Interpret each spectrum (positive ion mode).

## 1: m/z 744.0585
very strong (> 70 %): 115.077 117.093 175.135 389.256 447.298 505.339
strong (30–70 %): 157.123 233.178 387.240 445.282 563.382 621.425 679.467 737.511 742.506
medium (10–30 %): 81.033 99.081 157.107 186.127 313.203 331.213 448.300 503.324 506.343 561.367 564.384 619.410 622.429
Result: Fragments with one fitting formula: 117.093 C6H13O2+. RT 9.5 min.

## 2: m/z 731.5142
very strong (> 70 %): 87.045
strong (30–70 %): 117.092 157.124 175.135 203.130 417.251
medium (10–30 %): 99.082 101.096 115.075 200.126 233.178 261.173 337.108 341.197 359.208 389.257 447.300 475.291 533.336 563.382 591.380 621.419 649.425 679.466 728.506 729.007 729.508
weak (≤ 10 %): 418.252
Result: Fragments with one fitting formula: 157.124 C9H17O2+, 87.045 C4H7O2+. RT 9.5 min.

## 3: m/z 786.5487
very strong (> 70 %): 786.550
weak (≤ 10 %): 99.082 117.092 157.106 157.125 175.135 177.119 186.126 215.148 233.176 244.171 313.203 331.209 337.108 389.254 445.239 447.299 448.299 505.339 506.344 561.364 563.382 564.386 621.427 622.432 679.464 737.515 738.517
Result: Best ion formula, uncertain: C44H78NNaO7P+. Another ion of the same compound would help confirm this. RT 9.6 min.
Fragment ions: m/z 786.550 C44H78NNaO7P+ precursor; m/z 738.517 C43H74NNaO5P+ loss of CH4O2; m/z 244.171 C16H22NO+; m/z 233.176 C12H25O4+; m/z 186.126 C11H17NNa+; m/z 175.135 C9H19O3+; m/z 117.092 C6H13O2+; m/z 99.082 C6H11O+

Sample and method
Source: Homo sapiens
Acquired on: maXis
Study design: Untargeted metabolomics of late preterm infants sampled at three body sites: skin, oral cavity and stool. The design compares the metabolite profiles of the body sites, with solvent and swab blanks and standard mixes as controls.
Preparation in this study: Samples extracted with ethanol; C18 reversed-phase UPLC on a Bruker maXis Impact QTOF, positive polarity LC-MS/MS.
Material: oral cavity swab
Method: C18 RP-UPLC maXis Impact positive mode
Clinical group: healthy late preterm infant
Tags: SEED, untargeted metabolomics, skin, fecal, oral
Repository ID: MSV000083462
